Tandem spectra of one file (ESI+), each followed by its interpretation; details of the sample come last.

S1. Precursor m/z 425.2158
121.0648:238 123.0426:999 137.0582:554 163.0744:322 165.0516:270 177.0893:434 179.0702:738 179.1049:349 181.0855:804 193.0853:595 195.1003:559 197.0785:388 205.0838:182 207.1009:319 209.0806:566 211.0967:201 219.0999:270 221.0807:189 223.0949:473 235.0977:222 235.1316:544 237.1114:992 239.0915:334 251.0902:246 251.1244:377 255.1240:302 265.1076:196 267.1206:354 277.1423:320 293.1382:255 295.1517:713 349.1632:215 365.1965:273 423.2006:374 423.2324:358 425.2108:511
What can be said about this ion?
Ranked ion formulas (unconfirmed): C20H34NaO8+ (score 0.08, explains 96%). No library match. RT = 784 s

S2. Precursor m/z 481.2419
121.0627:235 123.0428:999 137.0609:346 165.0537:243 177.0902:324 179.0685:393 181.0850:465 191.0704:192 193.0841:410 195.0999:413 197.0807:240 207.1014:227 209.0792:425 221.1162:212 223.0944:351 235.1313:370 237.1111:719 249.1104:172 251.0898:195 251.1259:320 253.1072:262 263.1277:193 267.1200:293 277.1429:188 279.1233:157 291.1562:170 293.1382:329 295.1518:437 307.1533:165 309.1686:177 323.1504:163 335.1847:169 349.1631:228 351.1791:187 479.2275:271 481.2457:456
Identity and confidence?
Likely formula C23H38O9 ([M+Na]+, ion C23H38NaO9+). A better scan would help confirm this. (p = 0.70). RT = 764 s.
Peak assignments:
m/z 165.0537 C9H9O3+
m/z 181.0850 C10H13O3+
m/z 191.0704 C11H11O3+
m/z 193.0841 C9H14NaO3+
m/z 207.1014 C12H15O3+
m/z 223.0944 C10H16NaO4+
m/z 249.1104 C12H18NaO4+
m/z 253.1072 C13H17O5+
m/z 263.1277 C15H19O4+
m/z 277.1429 C16H21O4+
m/z 279.1233 C15H19O5+
m/z 291.1562 C15H24NaO4+
m/z 323.1504 C17H23O6+
m/z 349.1631 C17H26NaO6+
m/z 481.2457 C23H38NaO9+ precursor

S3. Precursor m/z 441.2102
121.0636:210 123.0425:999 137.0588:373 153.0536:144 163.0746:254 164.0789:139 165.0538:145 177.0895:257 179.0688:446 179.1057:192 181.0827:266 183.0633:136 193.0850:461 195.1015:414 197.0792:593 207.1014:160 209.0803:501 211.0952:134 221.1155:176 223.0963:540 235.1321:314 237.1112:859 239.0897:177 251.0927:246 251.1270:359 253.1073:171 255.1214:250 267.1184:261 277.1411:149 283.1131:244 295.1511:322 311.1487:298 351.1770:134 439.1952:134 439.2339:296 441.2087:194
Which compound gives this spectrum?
Ranked ion formulas (unconfirmed): C20H34NaO9+ (score 0.15, explains 88%). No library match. RT = 767 s

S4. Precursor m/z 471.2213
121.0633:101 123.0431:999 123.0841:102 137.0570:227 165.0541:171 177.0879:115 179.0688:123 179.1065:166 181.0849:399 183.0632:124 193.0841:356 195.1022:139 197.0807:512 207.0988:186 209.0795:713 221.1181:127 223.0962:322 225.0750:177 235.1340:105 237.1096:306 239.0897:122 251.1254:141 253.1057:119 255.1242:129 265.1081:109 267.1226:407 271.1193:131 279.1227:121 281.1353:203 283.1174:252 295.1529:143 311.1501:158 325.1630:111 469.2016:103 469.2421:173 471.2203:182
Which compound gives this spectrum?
Best ion formula, uncertain: C21H36NaO10+. Another ion of the same compound would help confirm this. (p = 0.65). RT = 780 s.
Peak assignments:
m/z 165.0541 C9H9O3+
m/z 179.1065 C11H15O2+
m/z 181.0849 C10H13O3+
m/z 183.0632 C7H12NaO4+
m/z 193.0841 C9H14NaO3+
m/z 207.0988 C10H16NaO3+
m/z 223.0962 C12H15O4+
m/z 225.0750 C11H13O5+
m/z 239.0897 C10H16NaO5+
m/z 271.1193 C13H19O6+
m/z 281.1353 C13H22NaO5+
m/z 283.1174 C14H19O6+
m/z 311.1501 C16H23O6+
m/z 325.1630 C15H26NaO6+
m/z 471.2203 C21H36NaO10+ precursor

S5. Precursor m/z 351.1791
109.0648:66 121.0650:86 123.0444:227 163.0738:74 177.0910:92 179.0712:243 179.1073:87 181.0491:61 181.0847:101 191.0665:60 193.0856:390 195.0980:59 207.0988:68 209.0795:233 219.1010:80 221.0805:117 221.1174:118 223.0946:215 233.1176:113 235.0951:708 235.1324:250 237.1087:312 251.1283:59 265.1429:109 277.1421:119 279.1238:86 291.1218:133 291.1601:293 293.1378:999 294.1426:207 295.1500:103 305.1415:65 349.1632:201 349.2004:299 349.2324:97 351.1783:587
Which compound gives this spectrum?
Likely formula C17H28O6 ([M+Na]+, ion C17H28NaO6+). (p = 0.82). RT = 776 s.
Peak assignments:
m/z 109.0648 C7H9O+
m/z 163.0738 C8H12NaO2+
m/z 179.1073 C11H15O2+
m/z 181.0491 C9H9O4+
m/z 181.0847 C8H14NaO3+
m/z 193.0856 C11H13O3+
m/z 207.0988 C10H16NaO3+
m/z 223.0946 C10H16NaO4+
m/z 233.1176 C14H17O3+
m/z 235.0951 C11H16NaO4+
m/z 265.1429 C15H21O4+ loss of C2H7NaO2
m/z 291.1218 C14H20NaO5+ loss of C3H8O
m/z 291.1601 C17H23O4+ loss of H5NaO2
m/z 351.1783 C17H28NaO6+ precursor

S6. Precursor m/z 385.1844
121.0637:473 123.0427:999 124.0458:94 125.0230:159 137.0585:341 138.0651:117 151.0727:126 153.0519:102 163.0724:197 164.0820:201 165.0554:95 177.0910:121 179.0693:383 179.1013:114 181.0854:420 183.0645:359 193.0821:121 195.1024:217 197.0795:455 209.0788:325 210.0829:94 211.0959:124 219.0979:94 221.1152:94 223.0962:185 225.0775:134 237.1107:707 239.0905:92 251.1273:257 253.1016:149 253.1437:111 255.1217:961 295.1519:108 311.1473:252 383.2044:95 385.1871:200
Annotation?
Best ion formula, uncertain: C17H30NaO8+. (p = 0.60). RT = 763 s.
Peak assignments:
m/z 125.0230 C6H5O3+
m/z 151.0727 C7H12NaO2+
m/z 153.0519 C6H10NaO3+
m/z 163.0724 C8H12NaO2+
m/z 165.0554 C9H9O3+
m/z 181.0854 C10H13O3+
m/z 183.0645 C9H11O4+
m/z 211.0959 C11H15O4+
m/z 219.0979 C11H16NaO3+
m/z 239.0905 C10H16NaO5+
m/z 253.1437 C14H21O4+
m/z 385.1871 C17H30NaO8+ precursor

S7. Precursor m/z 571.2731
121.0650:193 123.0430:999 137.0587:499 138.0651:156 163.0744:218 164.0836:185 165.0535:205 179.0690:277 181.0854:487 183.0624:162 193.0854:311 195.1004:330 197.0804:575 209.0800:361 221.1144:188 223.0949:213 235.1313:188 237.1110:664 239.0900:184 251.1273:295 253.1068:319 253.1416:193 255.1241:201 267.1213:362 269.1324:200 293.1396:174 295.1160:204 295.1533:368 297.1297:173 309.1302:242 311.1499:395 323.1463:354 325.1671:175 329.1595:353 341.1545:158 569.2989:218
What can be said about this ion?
Ranked ion formulas (unconfirmed): C26H44NaO12+ (score 0.14, explains 96%). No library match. RT = 772 s

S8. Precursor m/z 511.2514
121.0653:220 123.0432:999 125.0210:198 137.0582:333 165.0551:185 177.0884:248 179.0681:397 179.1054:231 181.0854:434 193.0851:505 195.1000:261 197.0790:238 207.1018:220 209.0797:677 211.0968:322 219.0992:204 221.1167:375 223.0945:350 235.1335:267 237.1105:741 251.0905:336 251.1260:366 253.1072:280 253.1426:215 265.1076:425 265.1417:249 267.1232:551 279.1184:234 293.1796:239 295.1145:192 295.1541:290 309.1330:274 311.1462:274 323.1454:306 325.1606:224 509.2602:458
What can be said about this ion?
Best ion formula, uncertain: C22H35N6O8+. This spectrum alone may not be enough to confirm it. (p = 0.58). RT = 774 s.
Peak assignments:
m/z 165.0551 C9H9O3+
m/z 179.1054 C9H13N3O+•
m/z 181.0854 C10H13O3+
m/z 193.0851 C11H13O3+
m/z 207.1018 C12H15O3+
m/z 219.0992 C9H11N6O+
m/z 223.0945 C8H11N6O2+
m/z 251.0905 C13H15O5+
m/z 253.1426 C14H21O4+
m/z 309.1330 C16H21O6+

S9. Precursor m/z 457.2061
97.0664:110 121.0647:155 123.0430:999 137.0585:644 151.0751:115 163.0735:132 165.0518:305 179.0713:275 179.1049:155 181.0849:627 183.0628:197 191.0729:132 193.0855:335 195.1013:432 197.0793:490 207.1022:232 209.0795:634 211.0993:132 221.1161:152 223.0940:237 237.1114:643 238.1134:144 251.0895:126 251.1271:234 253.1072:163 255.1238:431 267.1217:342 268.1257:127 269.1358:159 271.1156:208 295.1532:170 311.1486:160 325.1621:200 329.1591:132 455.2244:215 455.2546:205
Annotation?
Likely formula C20H34O10 ([M+Na]+, ion C20H34NaO10+). A better scan would help confirm this. (p = 0.78). RT = 786 s.
Peak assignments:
m/z 151.0751 C9H11O2+
m/z 163.0735 C8H12NaO2+
m/z 165.0518 C7H10NaO3+
m/z 179.1049 C9H16NaO2+
m/z 181.0849 C10H13O3+
m/z 183.0628 C7H12NaO4+
m/z 193.0855 C11H13O3+
m/z 207.1022 C12H15O3+
m/z 223.0940 C10H16NaO4+
m/z 251.0895 C11H16NaO5+
m/z 253.1072 C13H17O5+
m/z 269.1358 C12H22NaO5+
m/z 271.1156 C11H20NaO6+
m/z 311.1486 C16H23O6+
m/z 325.1621 C15H26NaO6+

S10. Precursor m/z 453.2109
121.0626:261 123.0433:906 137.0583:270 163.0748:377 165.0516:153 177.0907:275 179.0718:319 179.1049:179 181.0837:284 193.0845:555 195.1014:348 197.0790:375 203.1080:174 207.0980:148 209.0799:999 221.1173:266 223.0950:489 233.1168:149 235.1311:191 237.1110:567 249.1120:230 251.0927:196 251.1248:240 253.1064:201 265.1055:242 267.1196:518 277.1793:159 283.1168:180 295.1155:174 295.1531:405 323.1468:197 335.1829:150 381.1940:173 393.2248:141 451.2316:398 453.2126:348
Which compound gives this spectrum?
Likely formula C21H34O9 ([M+Na]+, ion C21H34NaO9+). (p = 0.76). RT = 780 s.
Peak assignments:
m/z 163.0748 C10H11O2+
m/z 165.0516 C7H10NaO3+
m/z 179.1049 C9H16NaO2+
m/z 181.0837 C8H14NaO3+
m/z 193.0845 C9H14NaO3+
m/z 207.0980 C10H16NaO3+
m/z 223.0950 C10H16NaO4+
m/z 233.1168 C14H17O3+
m/z 249.1120 C14H17O4+
m/z 251.0927 C13H15O5+
m/z 253.1064 C13H17O5+
m/z 277.1793 C17H25O3+
m/z 295.1155 C13H20NaO6+
m/z 335.1829 C17H28NaO5+
m/z 453.2126 C21H34NaO9+ precursor

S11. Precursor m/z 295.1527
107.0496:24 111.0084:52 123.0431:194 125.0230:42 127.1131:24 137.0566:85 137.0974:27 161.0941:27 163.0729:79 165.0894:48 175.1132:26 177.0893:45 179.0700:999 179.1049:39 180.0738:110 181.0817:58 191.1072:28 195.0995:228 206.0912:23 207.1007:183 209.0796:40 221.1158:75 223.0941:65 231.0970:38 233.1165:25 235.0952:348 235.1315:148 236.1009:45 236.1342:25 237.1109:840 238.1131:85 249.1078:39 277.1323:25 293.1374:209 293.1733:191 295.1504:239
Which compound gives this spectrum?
Best ion formula, uncertain: C14H24NaO5+. (p = 0.80). RT = 771 s.
Chance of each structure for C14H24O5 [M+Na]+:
1,2-bis[(4S)-2,2-dimethyl-1,3-dioxolan-4-yl]but-3-en-2-ol, C=CC(O)(CC1COC(C)(C)O1)C1COC(C)(C)O1 (16%)
something else (84%)
Peak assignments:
m/z 111.0084 C5H3O3+
m/z 125.0230 C6H5O3+
m/z 163.0729 C8H12NaO2+
m/z 165.0894 C8H14NaO2+
m/z 207.1007 C12H15O3+ loss of C2H9NaO2
m/z 223.0941 C10H16NaO4+ loss of C4H8O
m/z 235.0952 C11H16NaO4+ loss of C3H8O

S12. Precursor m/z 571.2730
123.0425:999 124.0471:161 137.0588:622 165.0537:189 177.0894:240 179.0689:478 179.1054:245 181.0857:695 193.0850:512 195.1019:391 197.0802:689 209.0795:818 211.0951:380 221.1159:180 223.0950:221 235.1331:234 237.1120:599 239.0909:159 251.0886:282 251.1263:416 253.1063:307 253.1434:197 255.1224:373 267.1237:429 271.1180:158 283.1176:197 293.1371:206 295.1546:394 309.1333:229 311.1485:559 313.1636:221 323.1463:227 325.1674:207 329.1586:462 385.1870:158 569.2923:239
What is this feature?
Ranked ion formulas (unconfirmed): C26H44NaO12+ (score 0.16, explains 100%). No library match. RT = 770 s

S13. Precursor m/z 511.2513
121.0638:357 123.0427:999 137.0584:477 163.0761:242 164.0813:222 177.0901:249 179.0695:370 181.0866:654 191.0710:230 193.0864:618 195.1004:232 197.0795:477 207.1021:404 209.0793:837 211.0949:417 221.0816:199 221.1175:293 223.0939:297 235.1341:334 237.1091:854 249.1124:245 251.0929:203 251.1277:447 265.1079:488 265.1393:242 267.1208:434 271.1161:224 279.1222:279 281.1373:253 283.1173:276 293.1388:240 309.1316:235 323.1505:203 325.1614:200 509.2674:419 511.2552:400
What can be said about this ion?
Best ion formula, uncertain: C22H35N6O8+. This spectrum alone may not be enough to confirm it. (p = 0.67). RT = 770 s.
Chance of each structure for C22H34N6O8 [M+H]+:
CC(NC(=O)C1CCCN1C(=O)CNC(=O)C1CC(O)CN1C(=O)C1CCCN1C(=O)CN)C(=O)O (45%)
something else (55%)
Peak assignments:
m/z 163.0761 C10H11O2+
m/z 164.0813 C8H10N3O+
m/z 181.0866 C10H13O3+
m/z 191.0710 C11H11O3+
m/z 193.0864 C11H13O3+
m/z 207.1021 C12H15O3+
m/z 223.0939 C8H11N6O2+
m/z 283.1173 C14H19O6+
m/z 323.1505 C17H23O6+
m/z 511.2552 C22H35N6O8+ precursor

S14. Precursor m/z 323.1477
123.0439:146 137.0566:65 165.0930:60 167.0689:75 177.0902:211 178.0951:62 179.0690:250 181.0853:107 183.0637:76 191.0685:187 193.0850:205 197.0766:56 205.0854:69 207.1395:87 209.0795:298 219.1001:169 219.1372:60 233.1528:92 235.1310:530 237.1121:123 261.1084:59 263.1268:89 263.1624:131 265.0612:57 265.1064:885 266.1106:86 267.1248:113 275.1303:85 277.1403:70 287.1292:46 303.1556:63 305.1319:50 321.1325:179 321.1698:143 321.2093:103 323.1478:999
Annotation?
Likely formula C15H24O6 ([M+Na]+, ion C15H24NaO6+). (p = 0.83). RT = 761 s.
Peak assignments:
m/z 167.0689 C7H12NaO3+
m/z 181.0853 C10H13O3+
m/z 183.0637 C7H12NaO4+
m/z 191.0685 C9H12NaO3+
m/z 193.0850 C11H13O3+
m/z 205.0854 C12H13O3+
m/z 219.1001 C11H16NaO3+
m/z 219.1372 C14H19O2+
m/z 261.1084 C13H18NaO4+ loss of C2H6O2
m/z 277.1403 C14H22NaO4+ loss of CH2O2
m/z 323.1478 C15H24NaO6+ precursor

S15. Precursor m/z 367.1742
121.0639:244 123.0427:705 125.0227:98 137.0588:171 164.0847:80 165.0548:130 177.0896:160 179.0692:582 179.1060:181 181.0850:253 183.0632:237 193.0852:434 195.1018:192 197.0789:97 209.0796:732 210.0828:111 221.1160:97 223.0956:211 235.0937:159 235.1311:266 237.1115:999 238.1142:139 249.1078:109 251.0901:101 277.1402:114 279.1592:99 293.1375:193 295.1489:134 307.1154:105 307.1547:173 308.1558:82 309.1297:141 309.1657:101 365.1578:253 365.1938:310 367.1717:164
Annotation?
Best ion formula, uncertain: C17H28NaO7+. This spectrum alone may not be enough to confirm it. (p = 0.60). RT = 771 s.
Peak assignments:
m/z 125.0227 C6H5O3+
m/z 165.0548 C9H9O3+
m/z 179.1060 C11H15O2+
m/z 181.0850 C10H13O3+
m/z 183.0632 C7H12NaO4+
m/z 193.0852 C11H13O3+
m/z 223.0956 C12H15O4+
m/z 235.0937 C11H16NaO4+
m/z 251.0901 C11H16NaO5+
m/z 277.1402 C14H22NaO4+ loss of C3H6O3
m/z 279.1592 C16H23O4+ loss of CH5NaO3
m/z 307.1154 C14H20NaO6+ loss of C3H8O
m/z 307.1547 C17H23O5+ loss of H5NaO2
m/z 309.1297 C14H22NaO6+ loss of C3H6O
m/z 309.1657 C15H26NaO5+ loss of C2H2O2
m/z 367.1717 C17H28NaO7+ precursor

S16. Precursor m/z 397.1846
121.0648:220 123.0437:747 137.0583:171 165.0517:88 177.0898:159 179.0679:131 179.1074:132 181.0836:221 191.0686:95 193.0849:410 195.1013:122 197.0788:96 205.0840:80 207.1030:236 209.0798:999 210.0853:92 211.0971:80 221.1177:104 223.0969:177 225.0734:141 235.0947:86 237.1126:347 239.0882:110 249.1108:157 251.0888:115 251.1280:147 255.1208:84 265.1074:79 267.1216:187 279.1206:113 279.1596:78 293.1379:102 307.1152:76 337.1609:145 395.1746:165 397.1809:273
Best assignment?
Likely formula C18H30O8 ([M+Na]+, ion C18H30NaO8+). (p = 0.87). RT = 776 s.
Peak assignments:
m/z 165.0517 C7H10NaO3+
m/z 179.1074 C11H15O2+
m/z 181.0836 C8H14NaO3+
m/z 191.0686 C9H12NaO3+
m/z 193.0849 C11H13O3+
m/z 205.0840 C10H14NaO3+
m/z 211.0971 C11H15O4+
m/z 223.0969 C12H15O4+
m/z 225.0734 C9H14NaO5+
m/z 235.0947 C11H16NaO4+
m/z 239.0882 C10H16NaO5+
m/z 249.1108 C12H18NaO4+
m/z 251.0888 C11H16NaO5+
m/z 279.1206 C13H20NaO5+
m/z 279.1596 C16H23O4+
m/z 307.1152 C14H20NaO6+ loss of C4H10O2
m/z 337.1609 C16H26NaO6+ loss of C2H4O2

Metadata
Source given for the study: food metagenome
Mass spectrometer: maXis
Study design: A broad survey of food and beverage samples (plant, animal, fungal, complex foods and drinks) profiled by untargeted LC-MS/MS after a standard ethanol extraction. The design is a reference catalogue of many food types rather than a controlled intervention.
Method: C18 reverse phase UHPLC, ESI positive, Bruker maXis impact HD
Title: GFOP - Food - Beverage - Data set 1
